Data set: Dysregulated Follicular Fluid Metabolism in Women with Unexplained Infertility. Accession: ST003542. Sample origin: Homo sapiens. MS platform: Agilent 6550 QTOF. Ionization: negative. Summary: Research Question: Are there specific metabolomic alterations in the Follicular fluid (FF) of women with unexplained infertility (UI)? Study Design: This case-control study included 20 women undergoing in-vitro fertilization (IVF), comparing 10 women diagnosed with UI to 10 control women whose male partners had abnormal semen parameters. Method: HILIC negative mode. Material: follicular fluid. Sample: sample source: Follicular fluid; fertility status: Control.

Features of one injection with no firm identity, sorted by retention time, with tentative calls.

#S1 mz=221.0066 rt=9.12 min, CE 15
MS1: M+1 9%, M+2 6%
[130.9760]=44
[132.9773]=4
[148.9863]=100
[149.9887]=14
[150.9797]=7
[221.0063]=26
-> Ranked ion formulas (unconfirmed): C5H6ClN4O4- 0.41. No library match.

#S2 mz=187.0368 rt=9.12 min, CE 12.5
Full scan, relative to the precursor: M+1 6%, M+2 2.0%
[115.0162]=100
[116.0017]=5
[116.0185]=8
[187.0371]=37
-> Ranked ion formulas (unconfirmed): C4H12O6P- 0.22. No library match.

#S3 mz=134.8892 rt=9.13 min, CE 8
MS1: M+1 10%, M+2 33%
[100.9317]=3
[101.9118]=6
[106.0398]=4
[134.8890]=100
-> Reads as inorganic or metal-containing ion. A better scan would help confirm this.

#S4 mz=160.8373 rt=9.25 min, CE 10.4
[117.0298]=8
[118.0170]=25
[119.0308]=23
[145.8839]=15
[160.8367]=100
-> Reads as inorganic or metal-containing ion. A better scan would help confirm this.

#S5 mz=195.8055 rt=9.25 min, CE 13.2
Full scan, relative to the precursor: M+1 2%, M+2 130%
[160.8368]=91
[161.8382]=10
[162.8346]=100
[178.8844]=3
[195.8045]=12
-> Reads as inorganic or metal-containing ion.

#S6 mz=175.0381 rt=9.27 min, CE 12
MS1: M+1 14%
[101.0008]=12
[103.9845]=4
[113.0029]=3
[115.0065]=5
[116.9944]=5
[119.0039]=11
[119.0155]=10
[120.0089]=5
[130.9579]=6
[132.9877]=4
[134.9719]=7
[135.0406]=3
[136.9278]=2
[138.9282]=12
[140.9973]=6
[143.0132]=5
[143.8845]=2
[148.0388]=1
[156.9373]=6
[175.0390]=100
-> Best ion formula, uncertain: C10H7O3-. A better scan would help confirm this.

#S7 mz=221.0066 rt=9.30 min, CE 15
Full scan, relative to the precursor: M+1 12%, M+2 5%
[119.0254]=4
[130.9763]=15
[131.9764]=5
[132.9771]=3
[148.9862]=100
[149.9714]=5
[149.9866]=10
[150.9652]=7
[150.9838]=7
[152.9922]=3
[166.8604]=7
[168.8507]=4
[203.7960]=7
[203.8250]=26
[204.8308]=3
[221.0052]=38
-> Ranked ion formulas (unconfirmed): C5H6ClN4O4- 0.08. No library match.

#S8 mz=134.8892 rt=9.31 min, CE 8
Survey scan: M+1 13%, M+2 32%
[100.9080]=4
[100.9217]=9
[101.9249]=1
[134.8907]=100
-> Reads as inorganic or metal-containing ion.

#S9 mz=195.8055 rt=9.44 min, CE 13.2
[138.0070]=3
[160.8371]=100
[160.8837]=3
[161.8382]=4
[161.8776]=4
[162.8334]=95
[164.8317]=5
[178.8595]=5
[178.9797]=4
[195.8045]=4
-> Reads as inorganic or metal-containing ion.

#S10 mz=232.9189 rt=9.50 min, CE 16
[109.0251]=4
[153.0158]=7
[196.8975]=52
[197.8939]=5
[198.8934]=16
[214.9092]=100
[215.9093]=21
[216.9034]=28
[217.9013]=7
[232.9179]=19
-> Reads as inorganic or metal-containing ion.

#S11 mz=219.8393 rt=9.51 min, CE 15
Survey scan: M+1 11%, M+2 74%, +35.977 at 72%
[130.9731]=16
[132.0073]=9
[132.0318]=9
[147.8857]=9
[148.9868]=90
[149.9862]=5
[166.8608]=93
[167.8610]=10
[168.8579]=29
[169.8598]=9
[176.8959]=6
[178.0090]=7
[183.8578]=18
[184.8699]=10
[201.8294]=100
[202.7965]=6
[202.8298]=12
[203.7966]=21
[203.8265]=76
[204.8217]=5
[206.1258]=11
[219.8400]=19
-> Reads as inorganic or metal-containing ion.

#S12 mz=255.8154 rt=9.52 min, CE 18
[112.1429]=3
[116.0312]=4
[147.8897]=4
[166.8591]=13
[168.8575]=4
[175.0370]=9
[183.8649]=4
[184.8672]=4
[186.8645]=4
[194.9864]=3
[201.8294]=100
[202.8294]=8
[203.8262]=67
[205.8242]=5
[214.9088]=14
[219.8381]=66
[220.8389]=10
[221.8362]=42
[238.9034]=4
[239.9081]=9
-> Reads as inorganic or metal-containing ion.

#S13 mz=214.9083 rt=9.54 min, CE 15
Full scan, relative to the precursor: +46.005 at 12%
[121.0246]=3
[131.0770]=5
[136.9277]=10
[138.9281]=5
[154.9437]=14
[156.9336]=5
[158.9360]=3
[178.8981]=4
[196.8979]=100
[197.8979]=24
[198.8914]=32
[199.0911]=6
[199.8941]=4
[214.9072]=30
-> Reads as inorganic or metal-containing ion.

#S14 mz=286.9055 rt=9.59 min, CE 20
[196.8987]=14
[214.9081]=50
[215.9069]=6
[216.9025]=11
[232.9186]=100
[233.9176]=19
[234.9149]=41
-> Reads as inorganic or metal-containing ion.

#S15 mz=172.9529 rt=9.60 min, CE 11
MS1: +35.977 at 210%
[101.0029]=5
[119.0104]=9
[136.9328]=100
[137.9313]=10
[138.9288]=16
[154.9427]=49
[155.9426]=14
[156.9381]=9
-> Reads as inorganic or metal-containing ion.

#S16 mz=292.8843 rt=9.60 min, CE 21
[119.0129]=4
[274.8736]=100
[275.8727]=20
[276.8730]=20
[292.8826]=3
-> Reads as inorganic or metal-containing ion.

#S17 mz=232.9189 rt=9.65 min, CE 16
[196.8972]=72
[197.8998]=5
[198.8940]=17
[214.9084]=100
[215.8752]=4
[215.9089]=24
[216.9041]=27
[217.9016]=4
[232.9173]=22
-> Reads as inorganic or metal-containing ion.

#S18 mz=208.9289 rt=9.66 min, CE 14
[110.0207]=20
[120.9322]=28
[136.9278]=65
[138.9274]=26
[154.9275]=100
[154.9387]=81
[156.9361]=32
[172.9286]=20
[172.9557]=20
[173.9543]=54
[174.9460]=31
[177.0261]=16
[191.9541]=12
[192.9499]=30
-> Reads as inorganic or metal-containing ion. A better scan would help confirm this.

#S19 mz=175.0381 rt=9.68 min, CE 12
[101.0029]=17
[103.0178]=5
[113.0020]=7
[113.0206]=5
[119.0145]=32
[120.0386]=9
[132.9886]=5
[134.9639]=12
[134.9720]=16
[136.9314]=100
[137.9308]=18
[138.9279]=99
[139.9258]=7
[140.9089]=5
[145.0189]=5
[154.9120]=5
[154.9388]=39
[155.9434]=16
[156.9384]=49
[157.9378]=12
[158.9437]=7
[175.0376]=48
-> Best ion formula, uncertain: C10H7O3-. A better scan would help confirm this. Some main peaks are unassigned, so the spectrum may be mixed. The spectrum may be mixed.

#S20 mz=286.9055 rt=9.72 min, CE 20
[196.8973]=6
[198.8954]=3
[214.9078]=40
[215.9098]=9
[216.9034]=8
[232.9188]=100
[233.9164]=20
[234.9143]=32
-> Reads as inorganic or metal-containing ion.

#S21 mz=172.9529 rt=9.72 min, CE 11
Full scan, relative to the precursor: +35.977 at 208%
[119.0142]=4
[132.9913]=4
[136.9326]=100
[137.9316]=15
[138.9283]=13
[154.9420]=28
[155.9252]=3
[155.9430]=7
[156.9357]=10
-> Reads as inorganic or metal-containing ion.

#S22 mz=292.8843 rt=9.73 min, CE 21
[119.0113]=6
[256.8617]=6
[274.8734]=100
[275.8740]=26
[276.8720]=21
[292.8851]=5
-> Reads as inorganic or metal-containing ion.
